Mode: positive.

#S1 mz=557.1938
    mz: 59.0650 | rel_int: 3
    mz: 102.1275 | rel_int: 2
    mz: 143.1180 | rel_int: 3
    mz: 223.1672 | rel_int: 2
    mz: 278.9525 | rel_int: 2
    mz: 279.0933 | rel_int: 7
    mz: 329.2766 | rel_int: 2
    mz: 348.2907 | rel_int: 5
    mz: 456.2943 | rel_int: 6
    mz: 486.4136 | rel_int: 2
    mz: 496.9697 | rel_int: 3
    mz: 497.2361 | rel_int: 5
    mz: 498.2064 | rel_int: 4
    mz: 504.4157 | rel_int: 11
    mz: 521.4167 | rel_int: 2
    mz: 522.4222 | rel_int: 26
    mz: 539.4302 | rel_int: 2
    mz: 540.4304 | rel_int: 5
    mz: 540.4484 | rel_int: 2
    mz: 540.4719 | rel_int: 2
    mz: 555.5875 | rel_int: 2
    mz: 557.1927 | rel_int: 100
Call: Small ions: 143.1180 C7H15N2O+, 102.1275 C6H16N+. Observed at 1.2 min.

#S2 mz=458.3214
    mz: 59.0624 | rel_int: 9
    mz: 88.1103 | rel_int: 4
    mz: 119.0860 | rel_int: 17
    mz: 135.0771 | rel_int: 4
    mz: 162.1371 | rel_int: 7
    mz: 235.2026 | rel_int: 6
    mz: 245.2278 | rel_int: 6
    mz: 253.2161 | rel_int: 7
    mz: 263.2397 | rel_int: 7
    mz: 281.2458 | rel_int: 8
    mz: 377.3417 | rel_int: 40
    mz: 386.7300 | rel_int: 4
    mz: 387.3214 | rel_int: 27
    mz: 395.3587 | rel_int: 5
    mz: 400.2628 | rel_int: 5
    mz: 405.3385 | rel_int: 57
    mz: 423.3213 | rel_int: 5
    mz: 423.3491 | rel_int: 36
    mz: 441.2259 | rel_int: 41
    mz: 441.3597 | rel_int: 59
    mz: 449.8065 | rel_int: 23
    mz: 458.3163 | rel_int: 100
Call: Small ions: 119.0860 C9H11+. Observed at 1.2 min.

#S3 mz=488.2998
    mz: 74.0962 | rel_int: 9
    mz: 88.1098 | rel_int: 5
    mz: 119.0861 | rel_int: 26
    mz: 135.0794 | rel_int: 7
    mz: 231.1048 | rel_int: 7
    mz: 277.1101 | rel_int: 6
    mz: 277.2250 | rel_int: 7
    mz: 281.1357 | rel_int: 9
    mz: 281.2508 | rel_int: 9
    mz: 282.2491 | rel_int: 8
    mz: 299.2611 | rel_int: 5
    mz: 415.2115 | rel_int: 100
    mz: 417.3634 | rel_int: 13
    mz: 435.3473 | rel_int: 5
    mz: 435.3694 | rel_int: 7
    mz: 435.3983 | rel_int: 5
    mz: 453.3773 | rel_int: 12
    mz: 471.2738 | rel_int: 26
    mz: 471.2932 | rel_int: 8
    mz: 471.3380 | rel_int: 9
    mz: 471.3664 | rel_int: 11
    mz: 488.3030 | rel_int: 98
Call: Mass differences fit NH3 to 471.2738. Small ions: 119.0861 C9H11+, 74.0962 C4H12N+. Observed at 1.2 min.

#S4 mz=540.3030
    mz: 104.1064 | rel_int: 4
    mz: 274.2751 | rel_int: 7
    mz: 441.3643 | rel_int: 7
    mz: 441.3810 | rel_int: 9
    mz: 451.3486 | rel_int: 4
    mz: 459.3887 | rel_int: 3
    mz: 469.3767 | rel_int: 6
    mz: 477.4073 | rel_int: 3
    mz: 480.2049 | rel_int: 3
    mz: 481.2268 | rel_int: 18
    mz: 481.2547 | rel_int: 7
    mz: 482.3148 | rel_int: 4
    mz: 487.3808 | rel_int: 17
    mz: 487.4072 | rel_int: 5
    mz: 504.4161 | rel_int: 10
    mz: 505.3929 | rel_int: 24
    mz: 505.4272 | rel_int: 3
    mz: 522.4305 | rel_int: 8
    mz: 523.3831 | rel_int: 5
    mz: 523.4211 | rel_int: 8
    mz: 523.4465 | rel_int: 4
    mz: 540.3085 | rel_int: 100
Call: Mass differences fit C3H9N to 481.2268. Small ions: 104.1064 C5H14NO+. Observed at 1.2 min.

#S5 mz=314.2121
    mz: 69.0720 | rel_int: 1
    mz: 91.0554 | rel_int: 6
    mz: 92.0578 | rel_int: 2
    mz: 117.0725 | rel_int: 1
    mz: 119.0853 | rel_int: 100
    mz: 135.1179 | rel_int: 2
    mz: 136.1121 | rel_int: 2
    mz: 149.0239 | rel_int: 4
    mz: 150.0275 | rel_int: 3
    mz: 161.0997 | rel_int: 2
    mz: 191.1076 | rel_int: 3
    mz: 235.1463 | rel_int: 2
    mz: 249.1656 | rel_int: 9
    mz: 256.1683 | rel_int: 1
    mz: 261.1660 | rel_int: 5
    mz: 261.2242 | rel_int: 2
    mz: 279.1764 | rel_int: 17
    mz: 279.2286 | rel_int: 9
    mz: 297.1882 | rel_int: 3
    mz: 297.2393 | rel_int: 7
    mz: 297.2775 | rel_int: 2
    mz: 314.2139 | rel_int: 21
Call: Small ions: 119.0853 C9H11+. Tentative formulas, best first: C20H28NO2+ (30% of fragment height). Observed at 1.3 min.

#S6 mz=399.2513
    mz: 55.0574 | rel_int: 1
    mz: 57.0733 | rel_int: 2
    mz: 59.0616 | rel_int: 2
    mz: 85.0282 | rel_int: 1 | assignment: C4H5O2+
    mz: 101.0971 | rel_int: 2
    mz: 119.0862 | rel_int: 2 | assignment: C9H11+
    mz: 120.0912 | rel_int: 2
    mz: 133.0680 | rel_int: 1
    mz: 135.0796 | rel_int: 2 | assignment: C9H11O+
    mz: 136.0857 | rel_int: 1
    mz: 199.0723 | rel_int: 16 | assignment: C6H16O5P+
    mz: 207.0993 | rel_int: 1
    mz: 225.0890 | rel_int: 1 | assignment: C8H18O5P+
    mz: 243.1033 | rel_int: 1
    mz: 264.1331 | rel_int: 1
    mz: 265.1427 | rel_int: 1
    mz: 299.1624 | rel_int: 23 | assignment: C12H28O6P+
    mz: 317.1182 | rel_int: 6
    mz: 338.9667 | rel_int: 2
    mz: 381.3162 | rel_int: 2
    mz: 382.2055 | rel_int: 1
    mz: 399.2507 | rel_int: 100 | assignment: C18H40O7P+ (precursor)
Call: [M+H]+ of C18H39O7P; best candidate, uncertain: Tri(butoxyethyl)phosphate, CCCCOCCOP(=O)(OCCOCCCC)OCCOCCCC. Class: Organic phosphoric acids and derivatives. (p = 0.58). Observed at 1.2 min.
Candidates for C18H39O7P [M+H]+, with the chance of each: Tri(butoxyethyl)phosphate, CCCCOCCOP(=O)(OCCOCCCC)OCCOCCCC, p=67%; tris[1-(2-methylpropoxy)ethyl] phosphate, CC(C)COC(C)OP(=O)(OC(C)OCC(C)C)OC(C)OCC(C)C, p=9%; none of these, p=24%

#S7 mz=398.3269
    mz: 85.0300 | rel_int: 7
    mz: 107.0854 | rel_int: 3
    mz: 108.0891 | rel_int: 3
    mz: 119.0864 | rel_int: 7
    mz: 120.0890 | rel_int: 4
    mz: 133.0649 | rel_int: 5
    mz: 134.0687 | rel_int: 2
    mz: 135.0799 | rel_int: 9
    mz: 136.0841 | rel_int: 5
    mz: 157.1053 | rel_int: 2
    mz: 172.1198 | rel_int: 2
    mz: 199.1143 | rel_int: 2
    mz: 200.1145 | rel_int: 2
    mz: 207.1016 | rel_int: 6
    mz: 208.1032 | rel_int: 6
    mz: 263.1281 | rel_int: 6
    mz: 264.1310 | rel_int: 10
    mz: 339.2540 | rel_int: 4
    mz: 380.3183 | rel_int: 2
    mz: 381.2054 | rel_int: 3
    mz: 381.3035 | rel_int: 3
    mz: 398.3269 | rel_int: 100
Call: Mass differences fit C3H9N to 339.2540. Small ions: 107.0854 C8H11+. Observed at 1.1 min.

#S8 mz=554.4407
    mz: 277.2136 | rel_int: 3
    mz: 279.2280 | rel_int: 7
    mz: 293.2450 | rel_int: 4
    mz: 297.2328 | rel_int: 4
    mz: 355.2784 | rel_int: 4
    mz: 373.2800 | rel_int: 3
    mz: 379.2775 | rel_int: 7
    mz: 389.3427 | rel_int: 9 | assignment: C26H45O2+
    mz: 391.2950 | rel_int: 4
    mz: 391.3556 | rel_int: 4
    mz: 403.3553 | rel_int: 6 | assignment: C27H47O2+
    mz: 409.2789 | rel_int: 3
    mz: 413.2653 | rel_int: 11
    mz: 465.3795 | rel_int: 4
    mz: 483.3813 | rel_int: 8 | assignment: C32H51O3+ (H9NO3 lost)
    mz: 494.3025 | rel_int: 4
    mz: 496.3315 | rel_int: 6
    mz: 501.3899 | rel_int: 37 | assignment: C32H53O4+ (2 H2O + NH3 lost)
    mz: 501.4391 | rel_int: 4
    mz: 519.4026 | rel_int: 100 | assignment: C32H55O5+ (H2O + NH3 lost)
    mz: 537.4152 | rel_int: 62 | assignment: C32H57O6+ (NH3 lost)
    mz: 554.4330 | rel_int: 47
Call: Tentative composition C32H60NO6+. (p = 0.59). Observed at 1.2 min.
Candidates for C32H56O6 [M+NH4]+, with the chance of each: 2,3-bis(2-oxotetradecyl)but-2-enedioic acid, CCCCCCCCCCCCC(=O)CC(C(=O)O)=C(CC(=O)CCCCCCCCCCCC)C(=O)O, p=6%; CCCCCCC1CC(C2CCC(C(=O)O)C(O)C2)C(CCCCCC)CC1C1CCC(C(=O)O)C(O)C1, p=4%; none of these, p=90%

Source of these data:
Source: Homo sapiens
Study design: Plasma from bariatric weight loss clinic patients with different glycemic status (normoglycemic, pre-diabetic, diabetic) and with or without neuropathy was profiled by untargeted metabolomics. The design allows comparing glycemic groups and neuropathy status.
Run details: clinical group: diabetic; method: reversed-phase LC-MS positive mode QTOF; neuropathy: present; material: plasma
Project: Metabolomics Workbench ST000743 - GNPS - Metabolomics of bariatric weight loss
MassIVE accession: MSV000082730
